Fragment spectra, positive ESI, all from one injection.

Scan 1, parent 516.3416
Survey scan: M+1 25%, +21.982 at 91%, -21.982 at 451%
strong (>30%): 473.299 [C23H47NaO6P+ (C2H5N lost)] 516.342 [C25H52NNaO6P+ precursor]
medium (5-30%): 176.992 [C3H7NaO5P+]
weak (<5%): 195.002 [C3H9NaO6P+] 455.288
Result: Probably LPE O-20:1, C25H52NO6P, as [M+Na]+. (p = 0.74). RT = 5.0 min Collision energy 25.

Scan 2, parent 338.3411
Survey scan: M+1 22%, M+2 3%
strong (>30%): 282.278 [C18H36NO+ (C4H8 lost)] 338.341 [C22H44NO+ precursor]
medium (5-30%): 81.070 [C6H9+] 83.086 [C6H11+] 95.086 [C7H11+] 97.101 [C7H13+] 109.101 [C8H13+] 111.117 [C8H15+] 135.117 [C10H15+] 149.132 [C11H17+] 247.242 265.252 [C18H33O+ (C4H11N lost)] 303.303 321.315 [C22H41O+ (NH3 lost)]
Result: Ion C22H44NO+, likely [M+H]+ of C22H43NO; structure open. (p = 0.94). RT = 5.0 min Collision energy 25.
Structure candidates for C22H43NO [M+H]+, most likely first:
  N-tert-butyloctadec-9-enamide, CCCCCCCCC=CCCCCCCCC(=O)NC(C)(C)C: 12%
  not listed: 88%

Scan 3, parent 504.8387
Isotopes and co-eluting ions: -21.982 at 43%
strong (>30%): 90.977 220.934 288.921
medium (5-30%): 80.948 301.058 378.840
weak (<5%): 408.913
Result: Likely inorganic or metal-containing ion. (p = 0.80). RT = 5.0 min Collision energy 25.

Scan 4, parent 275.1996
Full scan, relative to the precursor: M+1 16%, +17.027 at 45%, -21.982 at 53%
strong (>30%): 275.200 [C18H27O2+ precursor]
medium (5-30%): 90.977 133.100 [C10H13+] 147.116 [C11H15+] 210.950 257.189 [C18H25O+ (H2O lost)]
weak (<5%): 95.086 [C7H11+] 119.085 [C9H11+] 121.101 [C9H13+] 159.116 [C12H15+] 215.179 [C16H23+ (C2H4O2 lost)] 232.928 239.176 250.937
Result: Ion formula C18H27O2+; adduct and structure open. (p = 1.00). RT = 5.1 min Collision energy 25.

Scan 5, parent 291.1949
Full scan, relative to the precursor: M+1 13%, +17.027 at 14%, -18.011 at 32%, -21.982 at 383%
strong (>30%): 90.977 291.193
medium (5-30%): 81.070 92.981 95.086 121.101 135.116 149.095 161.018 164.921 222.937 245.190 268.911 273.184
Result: Neutral losses: CH2O2 to 245.190. Low-mass fragments fit 121.101 C9H13+, 95.086 C7H11+, 81.070 C6H9+. RT = 5.0 min Collision energy 25.

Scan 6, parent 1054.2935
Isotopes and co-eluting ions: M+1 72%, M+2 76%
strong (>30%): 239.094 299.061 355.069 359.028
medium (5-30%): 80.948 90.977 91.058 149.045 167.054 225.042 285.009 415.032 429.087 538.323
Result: Likely siloxane background ion. (p = 0.95). RT = 5.0 min Collision energy 25.

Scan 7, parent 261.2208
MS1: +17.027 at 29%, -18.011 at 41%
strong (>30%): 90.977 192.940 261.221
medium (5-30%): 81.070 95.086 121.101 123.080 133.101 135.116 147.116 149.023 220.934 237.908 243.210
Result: Best ion formula, uncertain: C18H29O+. This spectrum alone may not be enough to confirm it. Much of the strong signal is not assigned to this ion. RT = 5.0 min Collision energy 25.

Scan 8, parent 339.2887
strong (>30%): 283.282 339.288 [C21H39O3+ precursor]
medium (5-30%): 80.948 81.070 [C6H9+] 82.945 83.086 [C6H11+] 95.086 [C7H11+] 97.101 [C7H13+] 109.101 [C8H13+] 121.101 [C9H13+] 135.117 [C10H15+] 248.245 266.256 282.278
Result: Ion formula C21H39O3+; adduct and structure open. (p = 0.99) The spectrum may be mixed. RT = 5.0 min Collision energy 25.

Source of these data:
Source: Homo sapiens
Acquired on: ABI Sciex 6600 TripleTOF
Material: Cultured cells
Strain: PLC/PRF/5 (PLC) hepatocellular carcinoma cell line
Genotype: wild type
Run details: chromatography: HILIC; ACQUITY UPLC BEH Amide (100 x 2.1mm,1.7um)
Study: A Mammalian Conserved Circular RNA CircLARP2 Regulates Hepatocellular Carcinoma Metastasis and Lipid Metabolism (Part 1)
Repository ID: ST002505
